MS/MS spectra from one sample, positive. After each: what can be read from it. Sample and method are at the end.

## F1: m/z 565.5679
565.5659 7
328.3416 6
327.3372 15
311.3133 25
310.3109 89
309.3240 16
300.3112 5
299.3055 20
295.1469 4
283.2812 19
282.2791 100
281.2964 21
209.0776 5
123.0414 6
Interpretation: [M+H]+ of C36H72N2O2; probably N-[2-(hexadecanoylamino)ethyl]octadecanamide, CCCCCCCCCCCCCCCCCC(=O)NCCNC(=O)CCCCCCCCCCCCCCC or a near isomer. (p = 0.72). It comes off at 9.2 min.
Chance of each structure for C36H72N2O2 [M+H]+: N-[2-(hexadecanoylamino)ethyl]octadecanamide, CCCCCCCCCCCCCCCCCC(=O)NCCNC(=O)CCCCCCCCCCCCCCC: 0.72; not listed: 0.28

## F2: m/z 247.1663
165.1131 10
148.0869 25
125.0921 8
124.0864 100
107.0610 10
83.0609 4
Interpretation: Tentative composition C12H19N6+. (p = 0.74). It comes off at 11.1 min.

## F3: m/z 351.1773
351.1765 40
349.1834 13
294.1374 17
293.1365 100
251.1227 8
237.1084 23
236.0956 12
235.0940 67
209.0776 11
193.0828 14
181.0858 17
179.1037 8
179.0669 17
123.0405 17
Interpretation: Assigned ions: 293.1365 C14H22NaO5+, 235.0940 C11H16NaO4+, 209.0776 C9H14NaO4+, 193.0828 C9H14NaO3+, 181.0858 C10H13O3+, 179.0669 C8H12NaO3+. Likely formula C17H28O6 ([M+Na]+, ion C17H28NaO6+). (p = 0.82). It comes off at 10.8 min.

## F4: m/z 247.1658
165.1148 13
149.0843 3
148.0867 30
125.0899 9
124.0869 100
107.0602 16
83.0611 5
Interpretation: Tentative composition C12H19N6+. (p = 0.74). It comes off at 10.0 min.

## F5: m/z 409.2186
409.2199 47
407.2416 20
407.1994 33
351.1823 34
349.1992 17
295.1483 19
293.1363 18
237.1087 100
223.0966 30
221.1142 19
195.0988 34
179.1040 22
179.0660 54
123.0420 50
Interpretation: Mass differences fit C2H4O2 to 349.1992. Likely formula C20H34O7 ([M+Na]+, ion C20H34NaO7+). This scan alone may not settle the call. (p = 0.82). It comes off at 10.9 min.

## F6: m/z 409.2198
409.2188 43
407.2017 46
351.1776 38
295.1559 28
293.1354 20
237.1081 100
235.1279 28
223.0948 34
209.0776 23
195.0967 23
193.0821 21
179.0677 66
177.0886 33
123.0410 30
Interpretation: Unassigned. It comes off at 10.3 min.

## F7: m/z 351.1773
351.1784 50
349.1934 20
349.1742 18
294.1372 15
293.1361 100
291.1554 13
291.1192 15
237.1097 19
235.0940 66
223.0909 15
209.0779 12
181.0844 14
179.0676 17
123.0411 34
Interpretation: Mass differences fit C2H4O2 to 291.1554. Likely formula C17H28O6 ([M+Na]+, ion C17H28NaO6+). (p = 0.83). It comes off at 10.3 min.

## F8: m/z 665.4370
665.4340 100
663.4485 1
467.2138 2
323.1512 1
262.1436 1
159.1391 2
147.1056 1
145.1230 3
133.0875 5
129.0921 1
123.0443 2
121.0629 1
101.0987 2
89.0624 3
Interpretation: Low-mass fragments fit 145.1230 C8H17O2+, 123.0443 C7H7O2+. It comes off at 6.9 min.

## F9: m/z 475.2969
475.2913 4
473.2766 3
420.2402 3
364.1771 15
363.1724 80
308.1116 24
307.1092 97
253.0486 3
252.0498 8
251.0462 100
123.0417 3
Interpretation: Assigned ions: 363.1724 C20H28O4P+, 307.1092 C16H20O4P+, 251.0462 C12H12O4P+. Likely formula C28H43O4P ([M+H]+, ion C28H44O4P+). (p = 0.90). It comes off at 8.0 min.
Chance of each structure for C28H43O4P [M+H]+: bis(2,4-ditert-butylphenyl) hydrogen phosphate, CC(C)(C)c1ccc(OP(=O)(O)Oc2ccc(C(C)(C)C)cc2C(C)(C)C)c(C(C)(C)C)c1: 0.30; bis(2,6-ditert-butylphenyl) hydrogen phosphate, CC(C)(C)c1cccc(C(C)(C)C)c1OP(=O)(O)Oc1c(C(C)(C)C)cccc1C(C)(C)C: 0.07; CC(C)(C)CC(C)(C)c1ccc(OP(=O)(O)Oc2ccc(C(C)(C)CC(C)(C)C)cc2)cc1: 0.04; bis(3,5-ditert-butylphenyl) hydrogen phosphate, CC(C)(C)c1cc(OP(=O)(O)Oc2cc(C(C)(C)C)cc(C(C)(C)C)c2)cc(C(C)(C)C)c1: 0.03; not listed: 0.56

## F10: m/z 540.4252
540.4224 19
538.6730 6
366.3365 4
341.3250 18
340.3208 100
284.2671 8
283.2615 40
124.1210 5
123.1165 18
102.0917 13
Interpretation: Likely formula C31H57NO6 ([M+H]+, ion C31H58NO6+). Class: Fatty Acyls. (p = 0.80). It comes off at 7.4 min.
Chance of each structure for C31H57NO6 [M+H]+: CCCCCCCCCCCCCCCC(=O)OCCN1C(C)(C)CC(OC(=O)CCC(=O)O)CC1(C)C (in silico): 0.23; not listed: 0.77

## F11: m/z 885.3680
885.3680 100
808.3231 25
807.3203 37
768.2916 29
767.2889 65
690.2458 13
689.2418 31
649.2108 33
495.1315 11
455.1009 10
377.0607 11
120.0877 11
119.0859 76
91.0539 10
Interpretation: Mass differences fit C6H6 to 807.3203. Tentatively CC(C)(c1ccccc1)c1ccc(OP2(=O)OCC3(CO2)COP(=O)(Oc2ccc(C(C)(C)c4ccccc4)cc2C(C)(C)c2ccccc2)OC3)c(C(C)(C)c2ccccc2)c1 (C53H58O8P2, [M+H]+). (p = 0.55). It comes off at 9.0 min.
Chance of each structure for C53H58O8P2 [M+H]+: CC(C)(c1ccccc1)c1ccc(OP2(=O)OCC3(CO2)COP(=O)(Oc2ccc(C(C)(C)c4ccccc4)cc2C(C)(C)c2ccccc2)OC3)c(C(C)(C)c2ccccc2)c1: 0.55; not listed: 0.45

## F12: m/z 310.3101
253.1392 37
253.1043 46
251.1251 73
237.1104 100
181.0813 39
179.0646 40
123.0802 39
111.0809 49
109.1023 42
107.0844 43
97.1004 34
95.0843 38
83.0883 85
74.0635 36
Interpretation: Tentative composition C20H40NO+. Possibly formed in the source. Much of the strong signal is not assigned to this ion. It comes off at 9.2 min.

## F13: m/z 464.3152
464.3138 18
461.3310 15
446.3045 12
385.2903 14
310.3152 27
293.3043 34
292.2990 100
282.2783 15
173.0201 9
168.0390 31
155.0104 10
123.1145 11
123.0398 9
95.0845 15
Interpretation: Mass differences fit H2O to 446.3045. Tentative composition C23H47NO6P+. This scan alone may not settle the call. It comes off at 6.8 min.

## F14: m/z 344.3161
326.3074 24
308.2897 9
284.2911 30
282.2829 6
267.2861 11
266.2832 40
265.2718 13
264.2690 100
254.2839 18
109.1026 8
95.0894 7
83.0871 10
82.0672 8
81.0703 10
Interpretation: Tentative composition C20H42NO3+. This spectrum alone may not be enough to confirm it. (p = 0.62). It comes off at 7.2 min.
Chance of each structure for C20H41NO3 [M+H]+: N,N-bis(2-hydroxyethyl)hexadecanamide, CCCCCCCCCCCCCCCC(=O)N(CCO)CCO: 0.12; 2-(2-hydroxyethylamino)ethyl hexadecanoate, CCCCCCCCCCCCCCCC(=O)OCCNCCO (in silico): 0.03; not listed: 0.85

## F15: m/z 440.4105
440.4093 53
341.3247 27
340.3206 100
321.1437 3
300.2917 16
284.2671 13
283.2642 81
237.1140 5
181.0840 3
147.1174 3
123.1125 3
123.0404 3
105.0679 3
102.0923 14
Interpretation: Likely formula C27H53NO3 ([M+H]+, ion C27H54NO3+). This scan alone may not settle the call. (p = 0.76). It comes off at 7.3 min.
Chance of each structure for C27H53NO3 [M+H]+: CCCCCCCCCCCCCCCC(=O)OCCN1C(C)(C)CC(O)CC1(C)C (in silico): 0.18; not listed: 0.82

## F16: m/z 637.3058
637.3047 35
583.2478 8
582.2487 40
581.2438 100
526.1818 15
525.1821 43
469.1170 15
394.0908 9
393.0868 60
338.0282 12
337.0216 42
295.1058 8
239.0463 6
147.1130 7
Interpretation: Mass differences fit C4H8 to 581.2438. Tentative composition C33H51O8P2+. (p = 0.58). It comes off at 8.2 min.
Chance of each structure for C33H50O8P2 [M+H]+: CC(C)(C)c1ccc(OP2(=O)OCC3(CO2)COP(=O)(Oc2ccc(C(C)(C)C)cc2C(C)(C)C)OC3)c(C(C)(C)C)c1: 0.47; not listed: 0.53

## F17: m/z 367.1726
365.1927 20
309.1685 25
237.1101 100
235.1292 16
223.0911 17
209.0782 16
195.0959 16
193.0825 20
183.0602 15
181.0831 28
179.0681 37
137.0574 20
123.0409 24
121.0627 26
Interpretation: Mass differences fit C5H8O4 to 235.1292. Tentative composition C17H28NaO7+. This spectrum alone may not be enough to confirm it. (p = 0.67). It comes off at 10.7 min.

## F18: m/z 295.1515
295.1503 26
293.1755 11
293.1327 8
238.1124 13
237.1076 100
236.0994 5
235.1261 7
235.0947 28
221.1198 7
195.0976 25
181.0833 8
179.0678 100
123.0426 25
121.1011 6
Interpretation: Tentative composition C14H24NaO5+. This spectrum alone may not be enough to confirm it. (p = 0.64). It comes off at 10.0 min.
Chance of each structure for C14H24O5 [M+Na]+: CC(=O)OC1CC(C(C)(C)O)C(OC(C)=O)CC1C: 0.17; CC(=O)OCC(C)C1OCC(OC(C)=O)C(C)C1C: 0.03; CCC1(C(C)C)OC(OC(C)=O)C(OC(C)=O)C1C: 0.03; not listed: 0.77

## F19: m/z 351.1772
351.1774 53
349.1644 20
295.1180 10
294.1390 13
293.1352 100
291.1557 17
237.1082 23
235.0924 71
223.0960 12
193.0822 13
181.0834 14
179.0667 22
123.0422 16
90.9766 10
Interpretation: Mass differences fit C2H4O2 to 291.1557. Tentative composition C17H28NaO6+. This scan alone may not settle the call. It comes off at 11.4 min.

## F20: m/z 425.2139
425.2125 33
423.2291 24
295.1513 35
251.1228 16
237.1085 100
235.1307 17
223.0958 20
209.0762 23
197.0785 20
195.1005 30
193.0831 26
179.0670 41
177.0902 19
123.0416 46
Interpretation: Likely formula C20H34O8 ([M+Na]+, ion C20H34NaO8+). (p = 0.89). It comes off at 10.1 min.

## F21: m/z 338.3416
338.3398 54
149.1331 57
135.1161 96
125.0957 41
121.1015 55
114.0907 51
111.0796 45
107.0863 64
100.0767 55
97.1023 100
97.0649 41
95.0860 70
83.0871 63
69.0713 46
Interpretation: Ion formula C22H44NO+; adduct and structure open. (p = 1.00). It comes off at 9.7 min.

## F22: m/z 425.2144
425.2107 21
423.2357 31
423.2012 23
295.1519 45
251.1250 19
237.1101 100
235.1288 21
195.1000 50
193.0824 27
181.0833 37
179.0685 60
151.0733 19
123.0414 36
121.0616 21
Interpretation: Likely formula C20H34O8 ([M+Na]+, ion C20H34NaO8+). (p = 0.90). It comes off at 10.7 min.

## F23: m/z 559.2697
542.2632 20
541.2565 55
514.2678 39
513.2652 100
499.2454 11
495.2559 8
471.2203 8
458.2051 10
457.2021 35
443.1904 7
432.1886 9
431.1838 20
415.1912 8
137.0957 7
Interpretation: Mass differences fit CH2O2 to 513.2652. Tentative composition C34H39O7+. (p = 0.53). It comes off at 7.5 min.
Chance of each structure for C34H38O7 [M+H]+: CC1(C)CCCC2(C)C3=CC(=O)C(=O)C(=C4C(=O)C5C(C)(C)CCCC5(C)c5cc(O)c(O)cc54)C3=C(O)C(O)=C12: 0.22; CC(=O)C1=C(O)C2(O)C(=O)C3=C(O)c4c(O)ccc(-c5ccc(C(C)C)cc5)c4CC3(C)CC2(C)C(C(C)C)C1=O: 0.06; not listed: 0.72

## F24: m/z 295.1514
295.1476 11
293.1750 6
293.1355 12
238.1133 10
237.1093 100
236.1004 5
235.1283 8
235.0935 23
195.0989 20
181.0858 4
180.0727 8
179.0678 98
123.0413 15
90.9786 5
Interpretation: Fragments: 237.1093 C11H18NaO4+, 235.0935 C11H16NaO4+, 195.0989 C9H16NaO3+, 179.0678 C8H12NaO3+. Tentative composition C14H24NaO5+. (p = 0.80). It comes off at 10.6 min.
Chance of each structure for C14H24O5 [M+Na]+: 1,2-bis[(4S)-2,2-dimethyl-1,3-dioxolan-4-yl]but-3-en-2-ol, C=CC(O)(CC1COC(C)(C)O1)C1COC(C)(C)O1: 0.16; not listed: 0.84

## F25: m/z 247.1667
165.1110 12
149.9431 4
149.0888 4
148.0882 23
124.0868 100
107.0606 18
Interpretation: Tentative composition C12H19N6+. (p = 0.74). It comes off at 8.5 min.

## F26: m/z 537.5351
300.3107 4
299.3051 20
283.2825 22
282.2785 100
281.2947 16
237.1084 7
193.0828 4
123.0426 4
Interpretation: Likely formula C34H68N2O2 ([M+H]+, ion C34H69N2O2+). This scan alone may not settle the call. (p = 0.74). It comes off at 11.3 min.
Chance of each structure for C34H68N2O2 [M+H]+: N-[2-(hexadecanoylamino)ethyl]hexadecanamide, CCCCCCCCCCCCCCCC(=O)NCCNC(=O)CCCCCCCCCCCCCCC: 0.25; 2-hexyl-N-[2-(2-hexyldecanoylamino)ethyl]decanamide, CCCCCCCCC(CCCCCC)C(=O)NCCNC(=O)C(CCCCCC)CCCCCCCC: 0.04; not listed: 0.71

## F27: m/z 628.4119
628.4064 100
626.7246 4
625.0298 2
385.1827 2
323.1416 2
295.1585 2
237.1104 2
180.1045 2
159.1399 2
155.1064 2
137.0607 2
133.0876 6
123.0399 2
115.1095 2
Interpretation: Unknown. It comes off at 7.2 min.

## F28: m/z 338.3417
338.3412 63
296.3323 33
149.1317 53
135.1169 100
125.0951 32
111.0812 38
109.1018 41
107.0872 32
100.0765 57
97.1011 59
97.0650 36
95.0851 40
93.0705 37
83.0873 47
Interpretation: Mass differences fit C2H2O to 296.3323. Likely formula C22H43NO ([M+H]+, ion C22H44NO+). (p = 0.97). It comes off at 10.2 min.

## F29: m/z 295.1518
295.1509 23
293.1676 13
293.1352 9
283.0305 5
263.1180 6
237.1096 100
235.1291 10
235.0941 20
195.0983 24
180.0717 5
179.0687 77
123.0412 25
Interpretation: Tentative composition C14H24NaO5+. (p = 0.80). It comes off at 9.5 min.
Chance of each structure for C14H24O5 [M+Na]+: 1,2-bis[(4S)-2,2-dimethyl-1,3-dioxolan-4-yl]but-3-en-2-ol, C=CC(O)(CC1COC(C)(C)O1)C1COC(C)(C)O1: 0.16; not listed: 0.84

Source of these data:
Organism or sample type: Diceros bicornis
Mass spectrometer: maXis
Preparation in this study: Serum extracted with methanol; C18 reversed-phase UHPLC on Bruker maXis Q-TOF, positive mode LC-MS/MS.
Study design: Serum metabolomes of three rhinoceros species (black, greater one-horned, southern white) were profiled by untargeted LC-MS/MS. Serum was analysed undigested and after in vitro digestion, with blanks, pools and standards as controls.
Treatment: digested
Material: serum
Extract: methanol
Dataset: SD Zoo - Rhino serum - 2020
Tags: Rhino, serum metabolome
